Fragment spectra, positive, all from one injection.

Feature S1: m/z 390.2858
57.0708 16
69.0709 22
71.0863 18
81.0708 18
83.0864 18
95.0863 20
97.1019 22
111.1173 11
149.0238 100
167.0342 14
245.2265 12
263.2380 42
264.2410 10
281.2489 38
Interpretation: Tentative composition C20H40NO6+. The call may need more than this one scan. Estimated probability 0.75. RT 1392 s.

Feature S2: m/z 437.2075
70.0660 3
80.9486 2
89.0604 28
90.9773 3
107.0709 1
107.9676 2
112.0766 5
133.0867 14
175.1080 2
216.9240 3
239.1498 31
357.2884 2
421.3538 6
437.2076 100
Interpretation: Ion formula C18H39KO7P+; adduct and structure open. This ion alone may not settle the call. RT 1389 s.

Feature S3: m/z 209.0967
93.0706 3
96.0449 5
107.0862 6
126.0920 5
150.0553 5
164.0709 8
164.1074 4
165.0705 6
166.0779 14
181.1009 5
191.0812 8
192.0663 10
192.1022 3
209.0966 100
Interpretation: Fragments: 165.0705 C13H9+, 93.0706 C7H9+. Tentative composition C15H13O+. RT 1384 s.

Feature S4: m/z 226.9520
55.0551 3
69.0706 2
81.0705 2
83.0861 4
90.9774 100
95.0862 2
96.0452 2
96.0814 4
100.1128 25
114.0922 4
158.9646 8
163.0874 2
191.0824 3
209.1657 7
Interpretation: Reads as salt cluster ion (C3H3O6Na4+). Estimated probability 0.97. RT 1383 s.

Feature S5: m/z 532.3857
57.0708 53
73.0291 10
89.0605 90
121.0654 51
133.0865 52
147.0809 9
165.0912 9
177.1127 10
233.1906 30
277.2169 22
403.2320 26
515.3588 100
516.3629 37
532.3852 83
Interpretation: Peaks explained: 277.2169 C18H29O2+, 233.1906 C16H25O+, 121.0654 C8H9O+, 57.0708 C4H9+. Ion formula C28H54NO8+; adduct and structure open. Class: Benzene and substituted derivatives. Estimated probability 1.00. RT 1388 s.

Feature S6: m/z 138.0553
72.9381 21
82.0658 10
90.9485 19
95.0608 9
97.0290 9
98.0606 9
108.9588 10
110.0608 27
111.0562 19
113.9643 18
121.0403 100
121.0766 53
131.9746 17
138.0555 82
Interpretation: Mass differences fit CO to 110.0608. Tentative composition C7H8NO2+. Some main peaks are unassigned, so the spectrum may be mixed. RT 1383 s.

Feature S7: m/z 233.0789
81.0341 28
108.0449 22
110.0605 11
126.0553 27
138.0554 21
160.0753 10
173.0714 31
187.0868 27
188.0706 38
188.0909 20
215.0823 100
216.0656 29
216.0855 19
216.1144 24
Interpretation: Fragments with one fitting formula: 138.0554 C7H8NO2+, 126.0553 C6H8NO2+, 110.0605 C6H8NO+, 108.0449 C6H6NO+, 81.0341 C5H5O+. RT 1385 s.

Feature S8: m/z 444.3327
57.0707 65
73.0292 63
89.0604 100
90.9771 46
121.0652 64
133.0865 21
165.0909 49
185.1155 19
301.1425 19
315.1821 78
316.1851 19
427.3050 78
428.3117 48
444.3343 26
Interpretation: Tentatively CC(C)(C)CC(C)(C)c1ccc(OCCOCCOCCOCCOCCO)cc1 (C24H42O6, [M+NH4]+). Class: Benzene and substituted derivatives. Estimated probability 0.53. RT 1391 s.
Chance of each structure for C24H42O6 [M+NH4]+: CC(C)(C)CC(C)(C)c1ccc(OCCOCCOCCOCCOCCO)cc1: 0.53; something else: 0.47

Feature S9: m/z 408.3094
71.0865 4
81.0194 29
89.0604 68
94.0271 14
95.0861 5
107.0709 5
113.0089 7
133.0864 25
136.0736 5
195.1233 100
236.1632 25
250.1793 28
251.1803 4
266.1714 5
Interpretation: Fragments: 250.1793 C13H25NNaO2+, 236.1632 C12H23NNaO2+, 94.0271 C3H5NNaO+, 81.0194 CH5O4+. Tentative composition C22H43NNaO4+. Estimated probability 0.67. RT 1391 s.

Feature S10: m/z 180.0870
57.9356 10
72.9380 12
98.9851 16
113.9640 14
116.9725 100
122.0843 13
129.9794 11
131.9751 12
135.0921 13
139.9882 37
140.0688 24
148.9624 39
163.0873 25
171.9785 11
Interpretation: Tentative composition C6H14NO5+. Some main peaks are unassigned, so the spectrum may be mixed. RT 1391 s.

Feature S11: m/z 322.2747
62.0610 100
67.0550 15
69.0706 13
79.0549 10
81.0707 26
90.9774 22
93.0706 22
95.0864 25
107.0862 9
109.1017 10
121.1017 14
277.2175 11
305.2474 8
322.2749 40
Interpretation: Mass differences fit C2H7N to 277.2175. A weak lead: NAE 18:3, C20H35NO2, [M+H]+. Estimated probability 0.95. RT 1390 s.

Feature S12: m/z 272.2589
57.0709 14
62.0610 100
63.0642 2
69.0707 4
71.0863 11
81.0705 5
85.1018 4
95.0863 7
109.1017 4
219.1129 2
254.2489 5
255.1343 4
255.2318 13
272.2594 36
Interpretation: Likely Myristoyl Ethanolamide, CCCCCCCCCCCCCC(=O)NCCO or a close isomer (C16H33NO2, [M+H]+). Estimated probability 0.76. RT 1384 s.
Chance of each structure for C16H33NO2 [M+H]+: Myristoyl Ethanolamide, CCCCCCCCCCCCCC(=O)NCCO: 0.76; something else: 0.24

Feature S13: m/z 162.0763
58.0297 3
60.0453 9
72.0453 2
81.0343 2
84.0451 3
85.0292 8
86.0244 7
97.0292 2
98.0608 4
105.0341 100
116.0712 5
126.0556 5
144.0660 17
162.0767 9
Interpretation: Mass differences fit H2O to 144.0660. Peaks explained: 144.0660 C6H10NO3+, 60.0453 C2H6NO+. Ion formula C6H12NO4+; adduct and structure open. Some main peaks are unassigned, so the spectrum may be mixed. RT 1386 s.

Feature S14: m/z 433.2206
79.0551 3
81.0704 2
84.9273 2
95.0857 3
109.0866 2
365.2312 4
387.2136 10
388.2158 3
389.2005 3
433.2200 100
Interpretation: Fragment formulas: 95.0857 C7H11+, 81.0704 C6H9+, 79.0551 C6H7+. Tentative composition C22H34NaO7+. RT 1388 s.

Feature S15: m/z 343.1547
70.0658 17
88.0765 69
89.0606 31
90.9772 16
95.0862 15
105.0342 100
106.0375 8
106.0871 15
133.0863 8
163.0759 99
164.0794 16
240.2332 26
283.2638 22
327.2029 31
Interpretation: Fragments with one fitting formula: 133.0863 C6H13O3+, 106.0871 C4H12NO2+, 95.0862 C7H11+, 89.0606 C4H9O2+, 88.0765 C4H10NO+, 70.0658 C4H8N+. RT 1386 s.

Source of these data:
Organism: Cyrtopodium glutiniferum
Acquired on: Q Exactive Plus
Preparation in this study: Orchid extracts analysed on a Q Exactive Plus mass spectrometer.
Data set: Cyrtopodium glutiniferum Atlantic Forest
